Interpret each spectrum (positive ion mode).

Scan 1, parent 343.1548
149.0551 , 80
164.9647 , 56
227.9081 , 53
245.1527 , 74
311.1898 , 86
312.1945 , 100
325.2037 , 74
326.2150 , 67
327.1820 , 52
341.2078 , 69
Ion formula probably C20H23O5+. Eluted at 5.1 min.

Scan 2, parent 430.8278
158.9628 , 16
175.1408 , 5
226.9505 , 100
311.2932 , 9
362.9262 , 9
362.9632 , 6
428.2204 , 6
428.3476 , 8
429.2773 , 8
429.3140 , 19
Reads as inorganic or metal-containing ion. A better scan would help confirm this. Estimated probability 0.72. Eluted at 12.5 min.

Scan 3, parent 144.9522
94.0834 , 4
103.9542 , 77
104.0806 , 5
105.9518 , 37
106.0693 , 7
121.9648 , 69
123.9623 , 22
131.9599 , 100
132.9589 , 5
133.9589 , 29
Reads as inorganic or metal-containing ion. Estimated probability 0.80. Eluted at 11.2 min.

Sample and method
Organism or sample type: Cyanobacteria
Instrument: maXis
Preparation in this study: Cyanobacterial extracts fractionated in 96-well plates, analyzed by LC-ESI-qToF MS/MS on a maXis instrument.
Run details: method: LC-ESI-qToF MS/MS, maXis
Dataset: Cyanobacteria
